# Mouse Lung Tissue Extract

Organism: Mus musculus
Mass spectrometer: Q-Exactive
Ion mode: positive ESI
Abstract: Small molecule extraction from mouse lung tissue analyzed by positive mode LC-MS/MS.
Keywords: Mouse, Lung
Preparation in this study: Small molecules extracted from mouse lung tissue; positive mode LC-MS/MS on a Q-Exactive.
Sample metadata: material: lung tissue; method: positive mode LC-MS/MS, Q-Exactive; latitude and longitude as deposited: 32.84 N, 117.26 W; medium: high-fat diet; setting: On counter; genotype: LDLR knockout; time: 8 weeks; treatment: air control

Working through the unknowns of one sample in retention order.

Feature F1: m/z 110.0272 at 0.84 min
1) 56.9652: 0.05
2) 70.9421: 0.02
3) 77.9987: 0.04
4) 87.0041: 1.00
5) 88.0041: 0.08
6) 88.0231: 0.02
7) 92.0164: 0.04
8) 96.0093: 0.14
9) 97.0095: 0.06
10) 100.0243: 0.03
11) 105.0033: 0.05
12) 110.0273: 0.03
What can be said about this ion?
Ion formula probably C2H8NO2S+. Some main peaks are unassigned, so the spectrum may be mixed.

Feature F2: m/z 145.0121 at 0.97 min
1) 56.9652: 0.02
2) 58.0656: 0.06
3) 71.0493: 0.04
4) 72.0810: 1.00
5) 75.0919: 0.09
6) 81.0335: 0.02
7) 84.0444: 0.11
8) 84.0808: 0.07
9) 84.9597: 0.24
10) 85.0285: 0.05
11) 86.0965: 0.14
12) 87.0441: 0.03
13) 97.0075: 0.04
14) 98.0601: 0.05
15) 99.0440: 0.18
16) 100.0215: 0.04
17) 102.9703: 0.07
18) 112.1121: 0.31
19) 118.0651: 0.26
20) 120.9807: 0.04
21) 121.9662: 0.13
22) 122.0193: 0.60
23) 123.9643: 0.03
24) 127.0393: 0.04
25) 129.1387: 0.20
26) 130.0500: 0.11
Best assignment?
Small ions: 85.0285 C4H5O2+.

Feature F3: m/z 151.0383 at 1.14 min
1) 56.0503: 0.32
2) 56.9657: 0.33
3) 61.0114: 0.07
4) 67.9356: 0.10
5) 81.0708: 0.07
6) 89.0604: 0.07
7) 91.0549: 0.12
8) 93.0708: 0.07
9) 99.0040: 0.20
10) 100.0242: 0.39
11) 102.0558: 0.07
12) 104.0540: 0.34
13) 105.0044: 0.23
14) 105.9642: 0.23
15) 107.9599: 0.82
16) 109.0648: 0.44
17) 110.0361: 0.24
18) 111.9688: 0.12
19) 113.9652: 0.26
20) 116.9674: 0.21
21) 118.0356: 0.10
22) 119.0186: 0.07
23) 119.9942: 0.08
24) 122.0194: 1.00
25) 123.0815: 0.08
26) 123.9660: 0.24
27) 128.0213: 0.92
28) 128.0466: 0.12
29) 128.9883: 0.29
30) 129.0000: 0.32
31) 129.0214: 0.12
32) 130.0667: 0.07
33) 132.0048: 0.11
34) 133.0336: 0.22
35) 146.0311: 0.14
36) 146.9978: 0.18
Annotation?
Ion formula probably C8H7O3+. Some main peaks are unassigned, so the spectrum may be mixed.

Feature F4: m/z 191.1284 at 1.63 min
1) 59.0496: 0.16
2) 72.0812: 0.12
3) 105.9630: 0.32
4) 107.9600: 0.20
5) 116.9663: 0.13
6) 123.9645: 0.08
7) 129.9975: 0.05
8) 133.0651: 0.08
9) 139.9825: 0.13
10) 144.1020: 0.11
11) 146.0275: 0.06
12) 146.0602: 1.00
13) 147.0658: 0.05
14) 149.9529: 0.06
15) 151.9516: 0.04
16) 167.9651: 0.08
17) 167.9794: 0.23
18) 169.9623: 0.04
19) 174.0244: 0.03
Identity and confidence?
Ion formula probably C9H19O4+. Some main peaks are unassigned, so the spectrum may be mixed.

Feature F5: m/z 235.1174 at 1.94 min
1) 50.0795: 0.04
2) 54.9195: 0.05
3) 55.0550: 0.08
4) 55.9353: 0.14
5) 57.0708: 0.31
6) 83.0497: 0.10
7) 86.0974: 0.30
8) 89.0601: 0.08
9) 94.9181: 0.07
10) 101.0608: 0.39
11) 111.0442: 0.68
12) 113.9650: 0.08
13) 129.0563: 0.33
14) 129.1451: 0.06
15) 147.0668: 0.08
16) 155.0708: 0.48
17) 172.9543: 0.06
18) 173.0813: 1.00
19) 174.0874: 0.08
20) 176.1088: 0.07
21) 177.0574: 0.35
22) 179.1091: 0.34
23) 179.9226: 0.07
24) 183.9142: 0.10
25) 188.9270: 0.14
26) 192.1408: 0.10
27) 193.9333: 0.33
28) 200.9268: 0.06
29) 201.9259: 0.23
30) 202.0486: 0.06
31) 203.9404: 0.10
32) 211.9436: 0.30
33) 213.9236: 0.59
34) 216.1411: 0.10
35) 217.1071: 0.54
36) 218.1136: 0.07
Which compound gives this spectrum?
Neutral losses: H2O to 217.1071. Small ions: 101.0608 C5H9O2+, 89.0601 C4H9O2+, 86.0974 C5H12N+, 83.0497 C5H7O+, 57.0708 C4H9+, 55.0550 C4H7+. Commonly read as 86.0974 (leucine or isoleucine immonium), though other structures fit.

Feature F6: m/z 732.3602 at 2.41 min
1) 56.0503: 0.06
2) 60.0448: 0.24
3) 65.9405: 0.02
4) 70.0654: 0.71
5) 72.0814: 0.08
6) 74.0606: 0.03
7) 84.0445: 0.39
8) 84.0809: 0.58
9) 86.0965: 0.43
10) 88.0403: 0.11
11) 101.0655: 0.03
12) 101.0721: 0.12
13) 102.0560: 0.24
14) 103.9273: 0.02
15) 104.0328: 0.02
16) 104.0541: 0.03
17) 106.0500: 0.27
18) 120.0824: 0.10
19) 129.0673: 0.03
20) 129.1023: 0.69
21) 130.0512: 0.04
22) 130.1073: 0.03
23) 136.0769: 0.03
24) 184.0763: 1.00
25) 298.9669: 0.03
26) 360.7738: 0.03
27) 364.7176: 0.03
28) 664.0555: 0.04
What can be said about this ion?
Small ions: 106.0500 C3H8NO3+, 102.0560 C4H8NO2+, 101.0721 C4H9N2O+, 88.0403 C3H6NO2+, 86.0965 C5H12N+, 84.0809 C5H10N+, 84.0445 C4H6NO+, 72.0814 C4H10N+, 70.0654 C4H8N+, 60.0448 C2H6NO+, 56.0503 C3H6N+. Commonly read as 86.0965 (leucine or isoleucine immonium), 84.0809 (lysine or pipecolate immonium), 84.0445 (glutamate or glutamine fragment), though other structures fit.

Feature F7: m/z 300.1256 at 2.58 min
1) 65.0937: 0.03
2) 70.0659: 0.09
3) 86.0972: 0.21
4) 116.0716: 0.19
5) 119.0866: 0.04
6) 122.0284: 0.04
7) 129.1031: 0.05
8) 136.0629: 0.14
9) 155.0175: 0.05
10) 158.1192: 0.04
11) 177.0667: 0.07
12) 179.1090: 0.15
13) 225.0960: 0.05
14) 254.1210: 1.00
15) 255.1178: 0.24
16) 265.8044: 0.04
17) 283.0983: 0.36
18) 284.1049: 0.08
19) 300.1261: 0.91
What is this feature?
Neutral losses: NH3 to 283.0983, CH2O2 to 254.1210. Small ions: 116.0716 C5H10NO2+, 86.0972 C5H12N+, 70.0659 C4H8N+. Commonly read as 86.0972 (leucine or isoleucine immonium), though other structures fit.

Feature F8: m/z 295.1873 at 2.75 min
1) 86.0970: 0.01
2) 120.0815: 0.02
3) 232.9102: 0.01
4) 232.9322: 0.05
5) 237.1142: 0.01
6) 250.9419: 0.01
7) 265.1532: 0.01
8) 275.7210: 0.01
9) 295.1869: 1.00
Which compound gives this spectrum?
Small ions: 86.0970 C5H12N+. Commonly read as 86.0970 (leucine or isoleucine immonium), though other structures fit.

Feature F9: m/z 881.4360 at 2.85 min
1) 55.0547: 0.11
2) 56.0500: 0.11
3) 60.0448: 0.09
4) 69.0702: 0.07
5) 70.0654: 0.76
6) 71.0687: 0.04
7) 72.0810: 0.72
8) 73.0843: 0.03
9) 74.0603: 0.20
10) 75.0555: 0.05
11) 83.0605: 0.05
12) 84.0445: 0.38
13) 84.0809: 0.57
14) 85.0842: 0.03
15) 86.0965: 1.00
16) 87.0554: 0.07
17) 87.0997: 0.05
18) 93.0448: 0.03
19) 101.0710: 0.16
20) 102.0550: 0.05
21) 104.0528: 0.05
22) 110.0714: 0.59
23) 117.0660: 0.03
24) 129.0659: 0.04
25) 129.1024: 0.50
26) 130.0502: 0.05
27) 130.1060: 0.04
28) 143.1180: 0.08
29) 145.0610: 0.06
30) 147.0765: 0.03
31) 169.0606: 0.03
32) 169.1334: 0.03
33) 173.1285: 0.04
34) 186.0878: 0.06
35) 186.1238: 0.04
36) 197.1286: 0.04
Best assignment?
Small ions: 101.0710 C4H9N2O+, 87.0554 C3H7N2O+, 86.0965 C5H12N+, 84.0809 C5H10N+, 84.0445 C4H6NO+, 83.0605 C4H7N2+, 75.0555 C2H7N2O+, 74.0603 C3H8NO+, 72.0810 C4H10N+, 70.0654 C4H8N+, 69.0702 C5H9+, 60.0448 C2H6NO+, 56.0500 C3H6N+, 55.0547 C4H7+. Commonly read as 86.0965 (leucine or isoleucine immonium), 84.0809 (lysine or pipecolate immonium), 84.0445 (glutamate or glutamine fragment), though other structures fit.

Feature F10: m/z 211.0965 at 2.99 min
1) 69.0709: 0.02
2) 71.0498: 0.02
3) 88.0764: 0.06
4) 95.0865: 0.02
5) 105.0336: 0.65 <C7H5O+ benzoyl>
6) 105.0708: 0.03
7) 106.0380: 0.06
8) 107.0869: 0.09
9) 109.1022: 0.02
10) 119.0869: 0.04
11) 121.1024: 0.02
12) 123.1183: 0.02
13) 149.0600: 1.00 <C9H9O2+ (*CCOC(=O)c1ccccc1)>
14) 150.0633: 0.12
15) 151.1132: 0.02
Identity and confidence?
Likely 2-(2-Hydroxyethoxy)ethyl benzoate, O=C(OCCOCCO)c1ccccc1 (C11H14O4, [M+H]+). Class: Benzene and substituted derivatives.
Possible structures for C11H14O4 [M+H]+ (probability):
  74% 2-(2-Hydroxyethoxy)ethyl benzoate, O=C(OCCOCCO)c1ccccc1
  26% something else

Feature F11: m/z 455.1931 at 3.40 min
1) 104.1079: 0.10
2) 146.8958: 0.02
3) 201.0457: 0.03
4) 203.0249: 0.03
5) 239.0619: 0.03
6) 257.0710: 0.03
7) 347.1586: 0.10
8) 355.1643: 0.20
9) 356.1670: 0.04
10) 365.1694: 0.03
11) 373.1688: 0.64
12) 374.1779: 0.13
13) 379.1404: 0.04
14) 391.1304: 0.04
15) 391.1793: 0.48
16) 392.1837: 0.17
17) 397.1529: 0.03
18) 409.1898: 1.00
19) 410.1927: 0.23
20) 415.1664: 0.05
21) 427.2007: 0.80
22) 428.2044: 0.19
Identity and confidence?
Formula candidates: C23H27N4O6+ (85% of fragment height). Neutral losses: CO to 427.2007, CH2O2 to 409.1898, CH2O2 + H2O to 391.1793. Small ions: 104.1079 C5H14NO+.

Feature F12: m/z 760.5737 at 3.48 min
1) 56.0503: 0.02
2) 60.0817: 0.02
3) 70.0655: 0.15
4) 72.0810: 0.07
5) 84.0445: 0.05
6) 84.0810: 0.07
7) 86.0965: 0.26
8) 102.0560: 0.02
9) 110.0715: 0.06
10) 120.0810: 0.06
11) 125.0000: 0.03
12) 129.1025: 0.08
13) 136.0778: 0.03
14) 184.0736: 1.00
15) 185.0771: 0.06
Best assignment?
Small ions: 120.0810 C8H10N+, 86.0965 C5H12N+, 84.0810 C5H10N+, 84.0445 C4H6NO+, 72.0810 C4H10N+, 70.0655 C4H8N+.

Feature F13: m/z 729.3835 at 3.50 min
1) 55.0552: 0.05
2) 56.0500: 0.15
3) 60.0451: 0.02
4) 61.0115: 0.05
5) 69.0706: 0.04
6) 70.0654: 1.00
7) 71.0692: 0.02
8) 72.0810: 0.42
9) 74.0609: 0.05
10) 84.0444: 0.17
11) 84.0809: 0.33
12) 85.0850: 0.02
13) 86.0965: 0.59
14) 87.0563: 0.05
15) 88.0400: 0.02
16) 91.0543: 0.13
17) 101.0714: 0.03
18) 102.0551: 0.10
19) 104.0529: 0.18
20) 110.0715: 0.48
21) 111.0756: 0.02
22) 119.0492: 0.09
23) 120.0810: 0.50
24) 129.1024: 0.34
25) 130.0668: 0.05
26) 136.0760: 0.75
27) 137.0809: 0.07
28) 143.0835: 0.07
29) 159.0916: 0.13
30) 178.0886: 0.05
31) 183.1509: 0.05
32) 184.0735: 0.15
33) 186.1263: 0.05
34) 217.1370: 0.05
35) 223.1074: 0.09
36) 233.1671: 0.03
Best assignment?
Small ions: 159.0916 C10H11N2+, 120.0810 C8H10N+, 102.0551 C4H8NO2+, 91.0543 C7H7+, 87.0563 C3H7N2O+, 86.0965 C5H12N+, 84.0809 C5H10N+, 84.0444 C4H6NO+, 74.0609 C3H8NO+, 72.0810 C4H10N+, 70.0654 C4H8N+, 56.0500 C3H6N+, 55.0552 C4H7+. Commonly read as 120.0810 (phenylalanine immonium), 84.0809 (lysine or pipecolate immonium), 84.0444 (glutamate or glutamine fragment), though other structures fit.

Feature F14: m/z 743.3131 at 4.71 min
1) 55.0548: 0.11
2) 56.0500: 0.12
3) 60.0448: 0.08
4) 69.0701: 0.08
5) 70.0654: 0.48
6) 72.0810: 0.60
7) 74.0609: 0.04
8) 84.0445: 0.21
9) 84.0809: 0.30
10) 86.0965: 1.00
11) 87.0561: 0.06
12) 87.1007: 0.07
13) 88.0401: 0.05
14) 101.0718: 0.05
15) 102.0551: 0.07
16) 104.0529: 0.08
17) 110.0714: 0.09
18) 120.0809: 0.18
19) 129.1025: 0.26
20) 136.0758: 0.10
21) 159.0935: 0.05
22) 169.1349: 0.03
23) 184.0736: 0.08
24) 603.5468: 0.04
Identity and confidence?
Small ions: 120.0809 C8H10N+, 102.0551 C4H8NO2+, 87.0561 C3H7N2O+, 86.0965 C5H12N+, 84.0809 C5H10N+, 84.0445 C4H6NO+, 72.0810 C4H10N+, 70.0654 C4H8N+, 69.0701 C5H9+, 60.0448 C2H6NO+, 56.0500 C3H6N+, 55.0548 C4H7+. Commonly read as 120.0809 (phenylalanine immonium), 84.0809 (lysine or pipecolate immonium), 84.0445 (glutamate or glutamine fragment), though other structures fit.

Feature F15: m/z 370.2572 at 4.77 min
1) 55.0549: 0.17 <C4H7+>
2) 67.0545: 0.72 <C5H7+>
3) 69.0703: 0.65 <C5H9+>
4) 79.0550: 0.40 <C6H7+>
5) 81.0336: 0.54 <C5H5O+>
6) 81.0699: 0.91 <C6H9+>
7) 83.0863: 0.17 <C6H11+>
8) 85.0285: 0.68 <C4H5O2+>
9) 91.0552: 0.45 <C7H7+>
10) 93.0699: 0.70 <C7H9+>
11) 95.0498: 0.27 <C6H7O+>
12) 95.0857: 0.69 <C7H11+>
13) 97.0657: 0.15 <C6H9O+>
14) 97.1017: 0.14 <C7H13+>
15) 105.0701: 0.84 <C8H9+>
16) 107.0497: 0.14 <C7H7O+>
17) 107.0856: 0.77 <C8H11+>
18) 109.0655: 0.16 <C7H9O+>
19) 109.1023: 0.41 <C8H13+>
20) 117.0699: 0.86 <C9H9+>
21) 119.0871: 0.36
22) 121.1013: 0.63 <C9H13+>
23) 123.0819: 0.66
24) 123.1181: 0.18
25) 131.0857: 0.77 <C10H11+>
26) 133.0659: 0.18 <C9H9O+>
27) 133.1025: 0.16
28) 135.0819: 0.37
29) 147.1189: 0.35
30) 149.0963: 1.00 <C10H13O+>
31) 151.0769: 0.45
32) 151.1135: 0.17
33) 159.0826: 0.34
34) 177.0914: 0.57 <C11H13O2+ (loss of C9H23NO3)>
35) 195.1047: 0.17 <C14H13N+•>
36) 247.1247: 0.15
What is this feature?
Tentatively the lipid CAR 13:2;O (C20H35NO5, [M+H]+).
